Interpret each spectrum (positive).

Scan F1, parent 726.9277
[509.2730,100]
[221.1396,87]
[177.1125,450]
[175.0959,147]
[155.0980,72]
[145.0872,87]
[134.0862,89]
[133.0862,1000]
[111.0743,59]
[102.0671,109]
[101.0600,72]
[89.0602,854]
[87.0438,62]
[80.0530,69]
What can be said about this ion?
Fragments with one fitting formula: 133.0862 C6H13O3+, 101.0600 C5H9O2+, 89.0602 C4H9O2+, 87.0438 C4H7O2+. No formula scored well. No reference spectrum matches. tR 4.3 min.

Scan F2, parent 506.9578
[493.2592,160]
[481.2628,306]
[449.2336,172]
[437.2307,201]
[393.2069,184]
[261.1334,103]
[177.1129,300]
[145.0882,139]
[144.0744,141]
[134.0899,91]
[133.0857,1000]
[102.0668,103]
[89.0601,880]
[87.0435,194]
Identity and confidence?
Fragments with one fitting formula: 133.0857 C6H13O3+, 89.0601 C4H9O2+, 87.0435 C4H7O2+. No formula scored well. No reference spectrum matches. tR 4.3 min.

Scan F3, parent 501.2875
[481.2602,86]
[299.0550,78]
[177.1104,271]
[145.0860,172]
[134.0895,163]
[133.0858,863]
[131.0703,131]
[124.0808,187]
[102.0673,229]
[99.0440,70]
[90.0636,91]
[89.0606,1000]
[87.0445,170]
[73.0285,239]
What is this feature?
Fragments with one fitting formula: 145.0860 C7H13O3+, 133.0858 C6H13O3+, 131.0703 C6H11O3+, 99.0440 C5H7O2+, 87.0445 C4H7O2+, 73.0285 C3H5O2+. No formula scored well. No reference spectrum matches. tR 4.3 min.

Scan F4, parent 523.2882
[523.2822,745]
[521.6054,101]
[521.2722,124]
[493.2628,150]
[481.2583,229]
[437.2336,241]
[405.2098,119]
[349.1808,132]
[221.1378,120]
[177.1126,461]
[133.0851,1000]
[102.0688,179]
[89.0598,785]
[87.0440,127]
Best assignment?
Fragments with one fitting formula: 89.0598 C4H9O2+, 87.0440 C4H7O2+. No formula scored well. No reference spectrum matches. tR 4.3 min.

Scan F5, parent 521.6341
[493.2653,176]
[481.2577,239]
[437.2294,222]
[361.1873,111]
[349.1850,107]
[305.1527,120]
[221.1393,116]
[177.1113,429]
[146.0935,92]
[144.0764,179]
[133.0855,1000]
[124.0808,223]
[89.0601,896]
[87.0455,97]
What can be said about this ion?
Fragments with one fitting formula: 144.0764 C5H10N3O2+, 133.0855 C6H13O3+, 89.0601 C4H9O2+. No formula scored well. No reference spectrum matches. tR 4.3 min.

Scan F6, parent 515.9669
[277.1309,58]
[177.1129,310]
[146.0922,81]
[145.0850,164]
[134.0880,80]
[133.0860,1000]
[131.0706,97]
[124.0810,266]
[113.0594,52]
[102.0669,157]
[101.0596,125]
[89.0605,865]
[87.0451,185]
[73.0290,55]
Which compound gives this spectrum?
Fragments with one fitting formula: 146.0922 C5H12N3O2+, 133.0860 C6H13O3+, 131.0706 C6H11O3+, 113.0594 C6H9O2+, 101.0596 C5H9O2+, 73.0290 C3H5O2+. No formula scored well. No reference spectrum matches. tR 4.3 min.

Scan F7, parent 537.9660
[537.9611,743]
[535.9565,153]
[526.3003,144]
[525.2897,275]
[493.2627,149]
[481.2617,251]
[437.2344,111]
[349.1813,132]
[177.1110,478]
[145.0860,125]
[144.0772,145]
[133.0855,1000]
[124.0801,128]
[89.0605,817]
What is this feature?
Fragments with one fitting formula: 145.0860 C7H13O3+, 133.0855 C6H13O3+. No formula scored well. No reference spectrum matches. tR 4.3 min.

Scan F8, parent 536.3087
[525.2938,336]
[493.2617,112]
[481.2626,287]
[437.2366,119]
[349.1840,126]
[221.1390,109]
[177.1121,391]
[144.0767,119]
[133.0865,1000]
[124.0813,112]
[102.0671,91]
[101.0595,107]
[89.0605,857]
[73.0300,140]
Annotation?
Fragments with one fitting formula: 144.0767 C5H10N3O2+, 101.0595 C5H9O2+. No formula scored well. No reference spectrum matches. tR 4.4 min.

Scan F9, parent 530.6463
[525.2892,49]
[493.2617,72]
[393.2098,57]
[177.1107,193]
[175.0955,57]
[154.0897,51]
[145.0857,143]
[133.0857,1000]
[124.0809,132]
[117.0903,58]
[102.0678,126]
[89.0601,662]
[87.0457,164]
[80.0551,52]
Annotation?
Fragments with one fitting formula: 145.0857 C7H13O3+, 133.0857 C6H13O3+, 89.0601 C4H9O2+. No formula scored well. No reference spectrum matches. tR 4.4 min.

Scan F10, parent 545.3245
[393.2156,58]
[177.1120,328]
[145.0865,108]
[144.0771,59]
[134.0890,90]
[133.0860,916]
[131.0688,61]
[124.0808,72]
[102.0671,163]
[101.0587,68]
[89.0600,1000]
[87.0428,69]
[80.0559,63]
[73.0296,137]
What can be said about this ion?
Fragments with one fitting formula: 145.0865 C7H13O3+, 144.0771 C5H10N3O2+, 133.0860 C6H13O3+, 89.0600 C4H9O2+. No formula scored well. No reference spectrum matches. tR 4.4 min.

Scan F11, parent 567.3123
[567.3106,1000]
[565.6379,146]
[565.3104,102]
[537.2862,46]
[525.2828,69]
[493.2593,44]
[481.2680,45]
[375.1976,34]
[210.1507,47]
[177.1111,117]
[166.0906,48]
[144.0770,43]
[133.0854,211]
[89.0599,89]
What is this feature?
Fragments with one fitting formula: 144.0770 C5H10N3O2+, 89.0599 C4H9O2+. No formula scored well. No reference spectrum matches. tR 4.4 min.

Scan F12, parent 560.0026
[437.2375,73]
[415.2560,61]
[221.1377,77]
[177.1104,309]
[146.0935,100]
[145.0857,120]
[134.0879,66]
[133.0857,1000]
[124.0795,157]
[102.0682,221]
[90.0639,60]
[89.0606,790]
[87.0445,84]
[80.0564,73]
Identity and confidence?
Fragments with one fitting formula: 145.0857 C7H13O3+, 133.0857 C6H13O3+, 87.0445 C4H7O2+. No formula scored well. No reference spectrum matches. tR 4.4 min.

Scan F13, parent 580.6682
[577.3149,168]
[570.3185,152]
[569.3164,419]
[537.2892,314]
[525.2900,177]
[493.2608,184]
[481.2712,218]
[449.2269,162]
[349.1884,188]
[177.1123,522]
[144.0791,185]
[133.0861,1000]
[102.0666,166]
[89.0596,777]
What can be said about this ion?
Fragments with one fitting formula: 133.0861 C6H13O3+, 89.0596 C4H9O2+. No formula scored well. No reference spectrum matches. tR 4.4 min.

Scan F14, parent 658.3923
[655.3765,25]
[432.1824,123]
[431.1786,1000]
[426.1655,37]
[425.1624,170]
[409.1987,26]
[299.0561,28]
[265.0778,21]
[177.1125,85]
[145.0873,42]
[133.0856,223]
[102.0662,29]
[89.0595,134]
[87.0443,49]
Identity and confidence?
Fragments with one fitting formula: 133.0856 C6H13O3+, 89.0595 C4H9O2+. No formula scored well. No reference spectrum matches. tR 4.4 min.

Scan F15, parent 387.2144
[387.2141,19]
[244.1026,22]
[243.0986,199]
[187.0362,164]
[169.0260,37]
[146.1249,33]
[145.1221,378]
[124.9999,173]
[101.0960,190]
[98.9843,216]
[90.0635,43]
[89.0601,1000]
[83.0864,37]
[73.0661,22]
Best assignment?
Likely bis[2-(2-butoxyethoxy)ethyl] hydrogen phosphate, CCCCOCCOCCOP(=O)(O)OCCOCCOCCCC (C16H35O8P, [M+H]+). Likely class: Organic phosphoric acids and derivatives. Confidence 0.70. tR 4.4 min.
Peaks:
  387.2141 = precursor
  243.0986 = C8H20O6P+ (piece *OP(=O)(O)OCCOCCOCCCC)
  187.0362 = C4H12O6P+
  145.1221 = C8H17O2+ (piece *CCOCCOCCCC)
  124.9999 = C2H6O4P+
  101.0960 = C6H13O+ (piece *CCOCCCC)
  98.9843 = H4O4P+
  89.0601 = C4H9O2+
Possible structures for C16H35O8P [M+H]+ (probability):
  bis[2-(2-butoxyethoxy)ethyl] hydrogen phosphate, CCCCOCCOCCOP(=O)(O)OCCOCCOCCCC, p=0.70
  something else, p=0.30

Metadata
Source given for the study: Marine Sediment
Acquired on: impact
Run details: extract: 50% methanol; material: marine reef sediment; method: C18 RP-UHPLC, positive mode, Bruker maXis Impact
Data set: SEED Sediment Samples Dec 2018
